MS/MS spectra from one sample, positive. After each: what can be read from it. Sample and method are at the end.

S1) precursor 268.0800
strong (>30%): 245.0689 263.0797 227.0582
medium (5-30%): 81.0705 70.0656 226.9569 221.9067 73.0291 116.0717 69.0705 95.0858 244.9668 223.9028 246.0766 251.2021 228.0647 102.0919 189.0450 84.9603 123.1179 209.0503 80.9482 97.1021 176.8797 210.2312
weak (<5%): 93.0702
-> Small ions: 102.0919 C5H12NO+, 95.0858 C7H11+, 81.0705 C6H9+, 73.0291 C3H5O2+, 70.0656 C4H8N+, 69.0705 C5H9+. Observed at 158 s.

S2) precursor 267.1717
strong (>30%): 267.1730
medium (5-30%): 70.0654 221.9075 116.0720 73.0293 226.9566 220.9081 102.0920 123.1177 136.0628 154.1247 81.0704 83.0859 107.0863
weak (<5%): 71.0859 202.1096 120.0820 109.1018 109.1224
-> Small ions: 123.1177 C9H15+, 109.1018 C8H13+, 107.0863 C8H11+, 102.0920 C5H12NO+, 83.0859 C6H11+, 81.0704 C6H9+, 73.0293 C3H5O2+, 71.0859 C5H11+, 70.0654 C4H8N+. Often a marker: 70.0654 (proline immonium); isomers are possible. Observed at 150 s.

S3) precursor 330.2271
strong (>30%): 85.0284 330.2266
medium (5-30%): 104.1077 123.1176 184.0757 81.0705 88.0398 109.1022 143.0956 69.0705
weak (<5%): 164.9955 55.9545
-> Ion formula probably C17H32NO5+. (p = 0.86). Observed at 158 s.
Peaks:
  69.0705 = C5H9+
  81.0705 = C6H9+
  85.0284 = C4H5O2+
  88.0398 = C3H6NO2+
  104.1077 = C5H14NO+
  123.1176 = C9H15+
  330.2266 = precursor

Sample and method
Organism or sample type: Homo sapiens
Instrument: Q Exactive
Preparation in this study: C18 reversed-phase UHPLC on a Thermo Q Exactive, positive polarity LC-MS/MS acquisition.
Material: blood plasma
Method: C18 RP-UHPLC, positive mode, Q Exactive
Title: ONR HumanStudy
Keywords: Sleep
